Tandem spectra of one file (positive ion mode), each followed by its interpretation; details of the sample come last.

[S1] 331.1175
137.0599  100 = C8H9O2+, 149.0601  53 = C9H9O2+, 151.0759  22 = C9H11O2+, 161.0602  49 = C10H9O2+, 181.0651  20 = C13H9O+, 213.0912  23 = C14H13O2+, 225.0917  40 = C15H13O2+, 241.0862  24 = C15H13O3+ (loss of C3H6O3), 253.0861  90 = C16H13O3+ (loss of C2H6O3), 271.0968  38 = C16H15O4+ (loss of C2H4O2), 285.1103  30, 299.0911  24 = C17H15O5+ (loss of CH4O), 301.1070  25 = C17H17O5+ (loss of CH2O), 331.1177  98 = precursor
Call: Tentatively Ficusal, COc1cc(C2Oc3c(OC)cc(C=O)cc3C2CO)ccc1O or a related isomer (C18H18O6, [M+H]+). Confidence 0.50. It comes off at 2.9 min.
Possible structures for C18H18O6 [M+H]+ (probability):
Ficusal, COc1cc(C2Oc3c(OC)cc(C=O)cc3C2CO)ccc1O: 34%
COc1cc(O)cc(C2Oc3c(OC)cc(C=O)cc3C2CO)c1: 10%
not listed: 56%

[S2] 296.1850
96.0808  12 = C6H10N+, 124.0758  26 = C7H10NO+, 125.0599  10 = C7H9O2+, 125.0838  14, 126.0915  33 = C7H12NO+, 165.0549  15 = C9H9O3+, 181.0860  18 = C10H13O3+, 209.1174  24 = C12H17O3+ (loss of C4H9NO), 211.0755  27, 237.0907  21, 253.0861  11, 277.1212  18, 278.1742  16 = C16H24NO3+ (loss of H2O), 296.1849  100 = precursor
Call: Best ion formula, uncertain: C16H26NO4+. Confidence 0.79. It comes off at 2.9 min.

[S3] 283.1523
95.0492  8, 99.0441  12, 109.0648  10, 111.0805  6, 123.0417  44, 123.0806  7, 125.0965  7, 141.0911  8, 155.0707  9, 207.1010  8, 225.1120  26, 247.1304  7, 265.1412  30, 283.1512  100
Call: Precursor loses H2O to 265.1412, 2 H2O to 247.1304. Fragments with one fitting formula: 141.0911 C8H13O2+, 123.0806 C8H11O+, 111.0805 C7H11O+, 109.0648 C7H9O+, 99.0441 C5H7O2+, 95.0492 C6H7O+. Formula candidates: C13H24NaO5+ (score 0.22, explains 100%). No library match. It comes off at 2.9 min.

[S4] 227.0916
55.0183  5 = C3H3O+, 73.0287  42 = C3H5O2+, 93.0700  4 = C7H9+, 95.0492  5 = C6H7O+, 107.0857  5 = C8H11+, 121.1013  10, 123.0441  11 = C7H7O2+, 125.0963  6, 140.0468  47 = C7H8O3+•, 155.0704  81 = C8H11O3+ (loss of C3H4O2), 181.0497  100 = C9H9O4+ (loss of C2H6O), 182.0528  4, 209.0810  25 = C11H13O4+ (loss of H2O), 227.0919  14 = precursor
Call: Tentatively COc1cc(C(=O)CCO)cc(OC)c1O or a related isomer (C11H14O5, [M+H]+). Likely class: Organooxygen compounds. Confidence 0.50. It comes off at 2.9 min.
Possible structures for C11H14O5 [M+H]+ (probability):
COc1cc(C(=O)CCO)cc(OC)c1O: 44%
COc1cc(C(=O)CCO)cc(CO)c1O: 3%
not listed: 53%

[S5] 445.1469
59.0496  17 = C3H7O+, 89.0598  19 = C4H9O2+, 103.0756  18 = C5H11O2+, 123.0443  80 = C7H7O2+, 139.0390  9 = C7H7O3+, 147.0441  10 = C9H7O2+, 151.0390  30 = C8H7O3+, 163.0394  42 = C9H7O3+, 165.0548  9 = C9H9O3+, 247.1328  26 = C15H19O3+, 275.1277  20 = C16H19O4+, 293.1390  23 = C16H21O5+, 303.0862  26 = C16H15O6+, 445.1487  100 = precursor
Call: Best ion formula, uncertain: C21H26NaO9+. A better scan would help confirm this. Confidence 0.73. It comes off at 2.9 min.

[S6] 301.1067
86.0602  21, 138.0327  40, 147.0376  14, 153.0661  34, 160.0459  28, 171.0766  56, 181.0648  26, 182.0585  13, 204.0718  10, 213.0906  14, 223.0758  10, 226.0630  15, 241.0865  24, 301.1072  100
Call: Precursor loses C2H4O2 to 241.0865. Fragments with one fitting formula: 171.0766 C7H11N2O3+, 153.0661 C7H9N2O2+, 86.0602 C4H8NO+. No confident formula. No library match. It comes off at 2.9 min.

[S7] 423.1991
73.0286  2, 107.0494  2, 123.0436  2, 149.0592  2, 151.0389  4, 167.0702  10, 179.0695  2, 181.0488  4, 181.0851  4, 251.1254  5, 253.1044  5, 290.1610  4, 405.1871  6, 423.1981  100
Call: Fragments with one fitting formula: 107.0494 C7H7O+, 73.0286 C3H5O2+. No confident formula. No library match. It comes off at 2.9 min.

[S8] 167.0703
79.0544  8 = C6H7+ (loss of C3H4O3), 81.0701  5 = C6H9+ (loss of C3H2O3), 93.0699  6 = C7H9+ (loss of C2H2O3), 95.0493  4 = C6H7O+ (loss of C3H4O2), 107.0493  7 = C7H7O+ (loss of C2H4O2), 107.0856  24, 109.0649  11 = C7H9O+ (loss of C2H2O2), 121.1013  9, 123.0442  9 = C7H7O2+ (loss of C2H4O), 124.0521  5 = C7H8O2+•, 125.0963  4, 149.0963  14, 152.0470  4 = C8H8O3+•, 167.0705  100 = precursor
Call: Ion C9H11O3+, likely [M+H]+ of C9H10O3; structure open. Confidence 0.83. It comes off at 2.9 min.

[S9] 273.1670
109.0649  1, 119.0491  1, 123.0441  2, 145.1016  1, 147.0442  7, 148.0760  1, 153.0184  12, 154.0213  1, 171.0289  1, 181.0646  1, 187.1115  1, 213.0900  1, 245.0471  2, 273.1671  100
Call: The ion is C12H26NaO5+. Another ion of the same compound would help confirm this. It comes off at 2.9 min.

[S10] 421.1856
107.0492  16 = C7H7O+, 137.0602  17 = C8H9O2+, 147.0441  29 = C9H7O2+, 149.0599  26 = C9H9O2+, 153.0547  15 = C8H9O3+, 157.0651  18 = C11H9O+, 167.0705  80 = C9H11O3+, 175.0756  100 = C11H11O2+, 181.0861  83 = C10H13O3+, 301.1068  24 = C17H17O5+, 329.1383  15 = C19H21O5+ (loss of C3H8O3), 346.1415  26 = C19H22O6+•, 347.1492  36 = C19H23O6+ (loss of C3H6O2), 421.1818  15 = precursor
Call: Ion C22H29O8+, likely [M+H]+ of C22H28O8; structure open. Confidence 0.84. It comes off at 2.9 min.

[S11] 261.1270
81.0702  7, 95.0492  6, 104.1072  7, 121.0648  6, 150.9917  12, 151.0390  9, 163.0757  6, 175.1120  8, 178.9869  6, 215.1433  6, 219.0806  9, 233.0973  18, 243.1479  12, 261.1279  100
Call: The ion is C19H17O+. A better scan would help confirm this. It comes off at 2.9 min.

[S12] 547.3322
87.0442  12 = C4H7O2+, 89.0598  100 = C4H9O2+, 90.0631  2, 107.0705  2, 131.0706  3, 133.0861  50, 177.1124  10 = C8H17O4+, 447.3494  2
Call: Likely dodecaethylene glycol, OCCOCCOCCOCCOCCOCCOCCOCCOCCOCCOCCOCCO or a close isomer (C24H50O13, [M+H]+). Likely class: Organooxygen compounds. Confidence 0.82. It comes off at 2.9 min.
Possible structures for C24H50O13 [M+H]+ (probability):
dodecaethylene glycol, OCCOCCOCCOCCOCCOCCOCCOCCOCCOCCOCCOCCO: 42%
not listed: 58%

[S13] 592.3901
87.0441  13 = C4H7O2+, 89.0598  100 = C4H9O2+, 123.0440  34 = C7H7O2+, 133.0861  71, 139.0391  43 = C7H7O3+, 147.0440  9 = C9H7O2+, 151.0391  46 = C8H7O3+, 165.0550  9 = C9H9O3+, 177.1126  15 = C8H17O4+, 285.0757  7, 289.0712  12, 291.0865  9, 301.0706  10, 303.0862  36
Call: Ion C26H58NO13+, likely [M+NH4]+ of C26H54O13; structure open. Likely class: Organooxygen compounds. Confidence 0.83. It comes off at 2.9 min.
Possible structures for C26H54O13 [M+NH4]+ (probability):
CCOCCOCCOCCOCCOCCOCCOCCOCCOCCOCCOCCOCCO: 30%
OCCOCCOCCOCCOCCOCCCCOCCOCCOCCOCCOCCOCCO: 14%
not listed: 56%

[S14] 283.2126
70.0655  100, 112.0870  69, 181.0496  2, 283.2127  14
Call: Formula candidates: C14H27N4O2+ (score 0.60, explains 84%). Under C14H27N4O2+: main product ions: 112.0870 C5H10N3+, 70.0655 C4H8N+. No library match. It comes off at 3.0 min.

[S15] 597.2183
107.0494  12 = C7H7O+, 127.0392  14 = C6H7O3+, 159.0805  7 = C11H11O+, 167.0705  68 = C9H11O3+, 181.0497  87 = C9H9O4+, 187.0757  10 = C12H11O2+, 221.0810  8 = C12H13O4+, 233.0811  100 = C13H13O4+, 234.0845  9, 263.0919  26 = C14H15O5+, 387.1446  7 = C21H23O7+, 399.1458  9 = C22H23O7+, 417.1545  67 = C22H25O8+, 418.1595  9
Call: Tentatively COc1cc(C(=O)C2COC(c3cc(OC)c(OC4OC(CO)C(O)C(O)C4O)c(OC)c3)C2CO)cc(OC)c1O or a related isomer (C28H36O14, [M+H]+). Likely class: Lignan glycosides. Confidence 0.51. It comes off at 3.0 min.

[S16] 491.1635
70.0655  12 = C4H8N+, 84.0809  7 = C5H10N+, 86.0965  6 = C5H12N+, 123.0443  21 = C7H7O2+, 137.0601  8 = C8H9O2+, 163.0379  6, 181.0497  30 = C9H9O4+, 235.0984  6 = C16H13NO+•, 271.6967  5, 347.1228  11, 397.2292  6, 429.1637  61 = C20H26N2NaO7+ (loss of CH2O3), 430.1691  7, 491.1641  100 = precursor
Call: Best ion formula, uncertain: C21H28N2NaO10+. Another ion of the same compound would help confirm this. Confidence 0.76. It comes off at 3.0 min.

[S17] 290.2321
81.0705  58 = C6H9+, 95.0496  60 = C6H7O+, 99.0444  84 = C5H7O2+, 109.0653  60 = C7H9O+, 119.0857  89 = C9H11+, 123.0448  68 = C7H7O2+, 123.0806  88 = C8H11O+, 133.1011  100, 135.0810  78 = C9H11O+, 139.0389  93, 149.0968  75 = C10H13O+, 151.1125  59 = C10H15O+, 161.0968  58, 163.1118  89
Call: Ion C15H32NO4+, likely [M+NH4]+ of C15H28O4; structure open. A better scan would help confirm this. Confidence 0.72. It comes off at 3.0 min.

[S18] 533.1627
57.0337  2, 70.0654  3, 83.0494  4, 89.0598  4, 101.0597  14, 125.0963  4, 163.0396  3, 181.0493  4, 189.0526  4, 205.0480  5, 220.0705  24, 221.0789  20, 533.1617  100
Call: Fragments with one fitting formula: 101.0597 C5H9O2+, 89.0598 C4H9O2+, 83.0494 C5H7O+, 70.0654 C4H8N+, 57.0337 C3H5O+. No confident formula. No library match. It comes off at 3.0 min.

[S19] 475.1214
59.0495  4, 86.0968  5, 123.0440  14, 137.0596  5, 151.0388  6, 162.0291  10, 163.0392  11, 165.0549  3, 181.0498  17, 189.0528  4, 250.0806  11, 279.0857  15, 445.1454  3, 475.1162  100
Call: Fragments with one fitting formula: 123.0440 C7H7O2+, 86.0968 C5H12N+, 59.0495 C3H7O+. No confident formula. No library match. It comes off at 3.0 min.

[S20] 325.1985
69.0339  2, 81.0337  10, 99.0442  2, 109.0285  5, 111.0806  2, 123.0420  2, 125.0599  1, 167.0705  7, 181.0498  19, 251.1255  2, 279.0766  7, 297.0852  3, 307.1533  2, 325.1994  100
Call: Fragments with one fitting formula: 125.0599 C7H9O2+, 111.0806 C7H11O+, 109.0285 C6H5O2+, 99.0442 C5H7O2+, 81.0337 C5H5O+, 69.0339 C4H5O+. No confident formula. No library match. It comes off at 3.0 min.

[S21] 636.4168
83.0494  3, 87.0442  19 = C4H7O2+, 89.0599  100 = C4H9O2+, 111.8820  2, 123.0438  4, 124.0780  3, 133.0861  75, 151.0397  3, 177.1126  19 = C8H17O4+, 177.8942  3, 181.0499  61 = C9H9O4+, 265.1629  3, 315.1342  21, 577.6705  3
Call: Best ion formula, uncertain: C28H62NO14+. Confidence 0.54. It comes off at 3.0 min.
Possible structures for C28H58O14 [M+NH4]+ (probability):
OCCOCCOCCOCCOCCOCCOCCCCOCCOCCOCCOCCOCCOCCO (in silico): 14%
not listed: 86%

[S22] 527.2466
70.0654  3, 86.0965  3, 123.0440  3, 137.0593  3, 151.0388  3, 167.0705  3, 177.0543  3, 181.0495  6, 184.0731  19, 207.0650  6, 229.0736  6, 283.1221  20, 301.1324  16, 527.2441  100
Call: Fragments with one fitting formula: 123.0440 C7H7O2+, 86.0965 C5H12N+, 70.0654 C4H8N+. No confident formula. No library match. It comes off at 3.0 min.

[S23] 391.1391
99.0442  18 = C5H7O2+, 109.0650  10 = C7H9O+, 135.0805  10 = C9H11O+, 137.0600  100 = C8H9O2+, 149.0236  22 = C8H5O3+, 149.0599  16 = C9H9O2+, 161.0600  28 = C10H9O2+, 167.0699  9 = C9H11O3+, 181.0492  43 = C9H9O4+, 253.0852  35 = C16H13O3+, 260.1508  65, 273.1124  21 = C16H17O4+, 285.1123  19 = C17H17O4+, 311.0934  9
Call: Ion C20H23O8+, likely [M+H]+ of C20H22O8; structure open. Confidence 0.72. It comes off at 3.0 min.

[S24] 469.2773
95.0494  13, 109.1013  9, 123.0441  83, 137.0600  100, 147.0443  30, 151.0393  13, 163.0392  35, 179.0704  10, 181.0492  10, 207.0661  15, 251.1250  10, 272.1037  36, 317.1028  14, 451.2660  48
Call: Precursor loses H2O to 451.2660. Formula candidates: C23H42NaO8+ (score 0.64, explains 79%). Top candidate: [M+Na]+ of C23H42O8. Under C23H42NaO8+: fragments: 451.2660 C23H40NaO7+, 251.1250 C12H20NaO4+, 207.0661 C11H11O4+, 181.0492 C9H9O4+, 179.0704 C10H11O3+, 163.0392 C9H7O3+, 151.0393 C8H7O3+, 147.0443 C9H7O2+, 137.0600 C8H9O2+, 123.0441 C7H7O2+, 109.1013 C8H13+, 95.0494 C6H7O+. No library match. It comes off at 3.1 min.

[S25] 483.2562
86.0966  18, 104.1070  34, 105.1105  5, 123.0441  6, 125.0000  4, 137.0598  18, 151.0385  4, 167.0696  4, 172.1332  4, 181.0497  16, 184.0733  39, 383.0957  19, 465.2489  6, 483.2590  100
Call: Fragments with one fitting formula: 123.0441 C7H7O2+, 104.1070 C5H14NO+, 86.0966 C5H12N+. No confident formula. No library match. It comes off at 3.1 min.

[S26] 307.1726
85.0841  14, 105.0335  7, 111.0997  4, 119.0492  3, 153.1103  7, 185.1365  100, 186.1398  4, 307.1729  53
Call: Formula candidates: C18H27O2S+ (score 0.56, explains 65%). Top candidate: [M+H]+ of C18H26O2S. Under C18H27O2S+: fragment formulas: 185.1365 C11H21S+, 105.0335 C7H5O+. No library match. It comes off at 3.1 min.

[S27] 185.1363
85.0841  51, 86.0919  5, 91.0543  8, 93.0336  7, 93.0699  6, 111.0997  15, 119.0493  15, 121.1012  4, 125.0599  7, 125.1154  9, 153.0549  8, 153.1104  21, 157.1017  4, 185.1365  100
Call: Precursor loses CH4O to 153.1104, C2H4O2 to 125.1154. No confident formula. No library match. It comes off at 3.1 min.

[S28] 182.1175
65.0390  43 = C5H5+, 82.0653  53 = C5H8N+, 93.0700  45 = C7H9+ (loss of C3H7NO2), 95.0492  63 = C6H7O+ (loss of C4H9NO), 97.0648  43 = C6H9O+ (loss of C4H7NO), 99.0441  43 = C5H7O2+ (loss of C5H9N), 121.1012  36, 123.0442  46 = C7H7O2+ (loss of C3H9N), 123.0804  45 = C8H11O+ (loss of C2H5NO), 125.0598  52 = C7H9O2+ (loss of C3H7N), 136.0757  70 = C8H10NO+ (loss of C2H6O), 164.0704  69, 171.0652  78, 182.1173  100 = precursor
Call: Ion C10H16NO2+, likely [M+H]+ of C10H15NO2; structure open. Confidence 0.81. It comes off at 3.1 min.
Possible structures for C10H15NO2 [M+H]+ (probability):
COc1ccc(OC)c(CCN)c1: 46%
Hexapropymate, C#CCC1(OC(N)=O)CCCCC1: 15%
not listed: 39%

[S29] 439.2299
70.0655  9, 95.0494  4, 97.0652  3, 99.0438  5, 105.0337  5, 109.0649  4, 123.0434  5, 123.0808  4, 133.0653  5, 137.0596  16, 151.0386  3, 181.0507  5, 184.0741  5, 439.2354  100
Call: Fragments with one fitting formula: 123.0808 C8H11O+, 109.0649 C7H9O+, 97.0652 C6H9O+, 95.0494 C6H7O+, 70.0655 C4H8N+. No confident formula. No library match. It comes off at 3.1 min.

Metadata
Organism or sample type: Homo sapiens
Mass spectrometer: Q Exactive
This injection: material: feces; swab type: S3; extract: 90% methanol; method: C18 RP-UHPLC Q Exactive positive
Study: Mass Spectrometric Assessment of Swabs Used for Sample Collection
Accession: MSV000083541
